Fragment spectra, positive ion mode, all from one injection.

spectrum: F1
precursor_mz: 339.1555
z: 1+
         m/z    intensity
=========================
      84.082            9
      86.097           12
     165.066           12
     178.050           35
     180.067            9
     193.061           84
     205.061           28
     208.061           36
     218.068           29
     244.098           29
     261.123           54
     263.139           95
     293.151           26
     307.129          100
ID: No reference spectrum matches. No formula scored well. Small ions: 165.066 C8H9N2O2+, 86.097 C5H12N+. tR 2.4 min.

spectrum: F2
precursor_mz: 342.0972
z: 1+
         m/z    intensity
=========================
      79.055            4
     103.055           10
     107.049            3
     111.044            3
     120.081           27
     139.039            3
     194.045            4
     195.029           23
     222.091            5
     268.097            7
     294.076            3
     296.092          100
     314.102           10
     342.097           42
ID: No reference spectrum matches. No formula scored well. Small ions: 120.081 C8H10N+, 103.055 C8H7+. tR 2.5 min.

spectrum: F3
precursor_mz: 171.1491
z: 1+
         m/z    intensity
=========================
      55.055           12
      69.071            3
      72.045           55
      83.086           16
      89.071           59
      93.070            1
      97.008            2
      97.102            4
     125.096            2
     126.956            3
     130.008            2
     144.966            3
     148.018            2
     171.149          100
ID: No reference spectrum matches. No formula scored well. Small ions: 97.102 C7H13+, 89.071 C3H9N2O+, 83.086 C6H11+. tR 2.4 min.

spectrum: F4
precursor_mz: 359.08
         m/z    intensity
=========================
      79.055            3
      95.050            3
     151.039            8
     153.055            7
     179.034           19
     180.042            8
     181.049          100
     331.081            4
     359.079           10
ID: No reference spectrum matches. No formula scored well. Small ions: 153.055 C8H9O3+, 151.039 C8H7O3+. tR 2.3 min.

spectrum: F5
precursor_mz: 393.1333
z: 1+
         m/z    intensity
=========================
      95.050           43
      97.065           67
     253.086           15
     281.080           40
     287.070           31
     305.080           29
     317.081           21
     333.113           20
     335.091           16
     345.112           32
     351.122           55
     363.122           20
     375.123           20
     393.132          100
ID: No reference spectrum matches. No formula scored well. Small ions: 97.065 C6H9O+, 95.050 C6H7O+. tR 2.4 min.

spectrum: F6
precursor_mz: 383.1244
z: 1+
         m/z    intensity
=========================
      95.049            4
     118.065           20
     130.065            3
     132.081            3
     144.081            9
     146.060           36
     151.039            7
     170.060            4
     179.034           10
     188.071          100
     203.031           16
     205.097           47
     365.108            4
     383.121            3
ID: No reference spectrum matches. No formula scored well. Small ions: 146.060 C9H8NO+, 144.081 C10H10N+, 118.065 C8H8N+. tR 2.3 min.

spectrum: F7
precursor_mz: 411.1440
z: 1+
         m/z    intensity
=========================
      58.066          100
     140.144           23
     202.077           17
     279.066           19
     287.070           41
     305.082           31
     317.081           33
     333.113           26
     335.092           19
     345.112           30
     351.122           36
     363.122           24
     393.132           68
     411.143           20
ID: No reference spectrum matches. No formula scored well. Small ions: 140.144 C9H18N+. tR 2.4 min.

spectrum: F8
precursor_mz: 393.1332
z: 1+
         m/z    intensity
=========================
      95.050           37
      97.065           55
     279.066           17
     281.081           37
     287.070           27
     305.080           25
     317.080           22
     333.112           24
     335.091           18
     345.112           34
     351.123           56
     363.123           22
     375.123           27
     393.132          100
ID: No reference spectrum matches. No formula scored well. Small ions: 97.065 C6H9O+, 95.050 C6H7O+. tR 2.4 min.

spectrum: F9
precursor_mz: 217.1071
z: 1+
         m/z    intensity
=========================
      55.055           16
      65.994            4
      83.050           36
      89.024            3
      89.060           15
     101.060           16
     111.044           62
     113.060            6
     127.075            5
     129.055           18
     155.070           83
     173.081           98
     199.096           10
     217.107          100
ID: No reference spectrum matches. No formula scored well. Small ions: 129.055 C6H9O3+, 127.075 C7H11O2+, 113.060 C6H9O2+, 111.044 C6H7O2+, 101.060 C5H9O2+, 89.060 C4H9O2+, 83.050 C5H7O+. tR 2.2 min.

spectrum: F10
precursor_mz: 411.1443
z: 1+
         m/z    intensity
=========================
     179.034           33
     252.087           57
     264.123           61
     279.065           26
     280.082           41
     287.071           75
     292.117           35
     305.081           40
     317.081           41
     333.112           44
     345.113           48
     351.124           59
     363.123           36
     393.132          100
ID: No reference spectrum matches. No formula scored well. tR 2.4 min.

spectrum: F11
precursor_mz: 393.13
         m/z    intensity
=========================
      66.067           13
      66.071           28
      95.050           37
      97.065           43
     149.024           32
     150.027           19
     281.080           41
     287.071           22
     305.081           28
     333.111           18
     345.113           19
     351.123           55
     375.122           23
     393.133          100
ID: Likely metal adduct ion. tR 2.5 min.

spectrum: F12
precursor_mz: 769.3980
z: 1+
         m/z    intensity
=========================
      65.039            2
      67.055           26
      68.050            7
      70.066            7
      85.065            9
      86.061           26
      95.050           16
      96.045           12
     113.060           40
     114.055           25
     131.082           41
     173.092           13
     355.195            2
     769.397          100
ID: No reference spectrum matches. No formula scored well. Small ions: 173.092 C7H13N2O3+, 131.082 C5H11N2O2+, 114.055 C5H8NO2+, 113.060 C6H9O2+, 96.045 C5H6NO+, 95.050 C6H7O+, 86.061 C4H8NO+, 85.065 C5H9O+, 68.050 C4H6N+, 65.039 C5H5+. tR 2.2 min.

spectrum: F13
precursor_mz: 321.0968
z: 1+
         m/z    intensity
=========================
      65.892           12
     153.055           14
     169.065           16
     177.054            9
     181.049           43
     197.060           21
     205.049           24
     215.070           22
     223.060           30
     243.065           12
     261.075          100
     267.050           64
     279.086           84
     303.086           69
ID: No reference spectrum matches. No formula scored well. Small ions: 153.055 C8H9O3+. tR 2.4 min.

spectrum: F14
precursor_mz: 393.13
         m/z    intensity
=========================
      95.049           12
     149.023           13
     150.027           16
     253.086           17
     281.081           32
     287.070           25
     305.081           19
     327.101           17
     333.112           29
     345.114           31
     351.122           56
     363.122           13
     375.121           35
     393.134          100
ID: Likely metal adduct ion. tR 2.3 min.

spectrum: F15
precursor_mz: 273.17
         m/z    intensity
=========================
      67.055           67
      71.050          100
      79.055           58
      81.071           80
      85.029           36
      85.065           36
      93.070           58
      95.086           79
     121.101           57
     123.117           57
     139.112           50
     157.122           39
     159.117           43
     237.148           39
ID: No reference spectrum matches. No formula scored well. Small ions: 123.117 C9H15+, 121.101 C9H13+, 95.086 C7H11+, 93.070 C7H9+, 85.029 C4H5O2+, 81.071 C6H9+. tR 2.3 min.

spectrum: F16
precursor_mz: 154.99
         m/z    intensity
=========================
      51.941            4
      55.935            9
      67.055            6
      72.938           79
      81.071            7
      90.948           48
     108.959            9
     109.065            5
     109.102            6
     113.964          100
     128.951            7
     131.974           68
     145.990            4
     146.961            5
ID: Likely inorganic or metal-containing ion. tR 2.3 min.

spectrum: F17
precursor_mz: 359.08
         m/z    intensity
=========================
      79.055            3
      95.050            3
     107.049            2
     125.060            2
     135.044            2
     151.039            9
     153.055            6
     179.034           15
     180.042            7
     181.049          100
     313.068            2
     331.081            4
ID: Probably not a sample metabolite as such: calcium adduct ion, CaC17H19O6+. tR 2.4 min.

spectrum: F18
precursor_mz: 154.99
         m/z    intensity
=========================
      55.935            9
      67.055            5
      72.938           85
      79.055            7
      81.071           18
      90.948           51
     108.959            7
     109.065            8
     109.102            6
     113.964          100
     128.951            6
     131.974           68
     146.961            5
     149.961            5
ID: Likely inorganic or metal-containing ion. tR 2.3 min.

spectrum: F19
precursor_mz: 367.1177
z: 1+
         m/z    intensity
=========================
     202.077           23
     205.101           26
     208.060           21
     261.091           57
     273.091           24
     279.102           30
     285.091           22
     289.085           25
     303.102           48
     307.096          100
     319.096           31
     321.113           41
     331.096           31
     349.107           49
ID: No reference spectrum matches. No formula scored well. tR 2.4 min.

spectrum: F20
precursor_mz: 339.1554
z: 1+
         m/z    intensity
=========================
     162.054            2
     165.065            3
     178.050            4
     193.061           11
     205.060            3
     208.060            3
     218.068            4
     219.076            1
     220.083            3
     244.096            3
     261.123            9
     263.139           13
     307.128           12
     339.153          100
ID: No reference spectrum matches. No formula scored well. tR 2.3 min.

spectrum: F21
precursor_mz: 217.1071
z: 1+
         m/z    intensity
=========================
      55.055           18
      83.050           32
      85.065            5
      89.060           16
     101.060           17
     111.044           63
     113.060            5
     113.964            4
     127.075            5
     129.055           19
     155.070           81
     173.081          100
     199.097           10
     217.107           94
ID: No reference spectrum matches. No formula scored well. Small ions: 129.055 C6H9O3+, 111.044 C6H7O2+, 101.060 C5H9O2+, 89.060 C4H9O2+, 85.065 C5H9O+, 83.050 C5H7O+. tR 2.3 min.

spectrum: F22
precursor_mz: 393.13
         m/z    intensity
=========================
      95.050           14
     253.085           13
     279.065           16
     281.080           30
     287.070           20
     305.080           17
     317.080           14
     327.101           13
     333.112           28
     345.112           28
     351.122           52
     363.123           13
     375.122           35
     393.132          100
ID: Likely metal adduct ion. tR 2.3 min.

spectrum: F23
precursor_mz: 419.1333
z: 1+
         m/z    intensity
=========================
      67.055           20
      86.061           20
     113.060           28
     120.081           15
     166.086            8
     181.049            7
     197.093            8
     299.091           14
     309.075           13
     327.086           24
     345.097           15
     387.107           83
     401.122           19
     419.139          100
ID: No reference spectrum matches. No formula scored well. Small ions: 113.060 C6H9O2+, 86.061 C4H8NO+. tR 2.3 min.

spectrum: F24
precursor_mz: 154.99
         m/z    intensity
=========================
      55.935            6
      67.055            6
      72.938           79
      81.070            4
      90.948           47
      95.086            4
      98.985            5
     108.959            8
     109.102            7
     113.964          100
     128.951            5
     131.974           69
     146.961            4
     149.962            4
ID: Likely inorganic or metal-containing ion. tR 2.5 min.

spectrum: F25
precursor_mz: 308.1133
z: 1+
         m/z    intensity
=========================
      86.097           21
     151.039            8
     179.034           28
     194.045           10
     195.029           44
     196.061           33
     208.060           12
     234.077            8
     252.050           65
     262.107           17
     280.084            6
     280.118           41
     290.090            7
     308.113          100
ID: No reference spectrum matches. No formula scored well. Small ions: 86.097 C5H12N+. tR 2.4 min.

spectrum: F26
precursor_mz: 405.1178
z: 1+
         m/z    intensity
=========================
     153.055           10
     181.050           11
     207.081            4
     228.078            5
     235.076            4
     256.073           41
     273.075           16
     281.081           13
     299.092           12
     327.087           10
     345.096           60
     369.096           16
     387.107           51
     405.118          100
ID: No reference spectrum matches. No formula scored well. Small ions: 153.055 C8H9O3+. tR 2.2 min.

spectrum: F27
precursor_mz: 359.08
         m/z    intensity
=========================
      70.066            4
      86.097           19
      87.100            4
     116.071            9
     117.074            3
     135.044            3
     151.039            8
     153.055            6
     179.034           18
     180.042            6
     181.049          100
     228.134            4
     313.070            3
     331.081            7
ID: Probably not a sample metabolite as such: calcium adduct ion, CaC17H19O6+. tR 2.1 min.

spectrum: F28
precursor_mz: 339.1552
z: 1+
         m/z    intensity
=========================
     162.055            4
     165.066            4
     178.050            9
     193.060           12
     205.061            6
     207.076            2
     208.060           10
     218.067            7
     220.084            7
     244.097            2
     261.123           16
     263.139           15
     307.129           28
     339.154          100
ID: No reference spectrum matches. No formula scored well. Small ions: 165.066 C8H9N2O2+. tR 2.5 min.

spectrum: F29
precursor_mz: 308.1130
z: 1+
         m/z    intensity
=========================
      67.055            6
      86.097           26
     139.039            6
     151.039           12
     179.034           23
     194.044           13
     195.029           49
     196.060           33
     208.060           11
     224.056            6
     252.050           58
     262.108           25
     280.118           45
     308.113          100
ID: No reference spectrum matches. No formula scored well. Small ions: 139.039 C7H7O3+, 86.097 C5H12N+. tR 2.4 min.

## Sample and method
Sample origin: Epicoccum nigrum
Mass spectrometer: Q Exactive Plus
Study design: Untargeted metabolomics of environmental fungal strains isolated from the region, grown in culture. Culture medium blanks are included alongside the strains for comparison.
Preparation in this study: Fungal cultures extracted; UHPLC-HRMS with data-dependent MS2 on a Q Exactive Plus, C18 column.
Method: UHPLC-HRMS ddMS2 C18 Q Exactive Plus
Project: environmental fungi dataset 01
MassIVE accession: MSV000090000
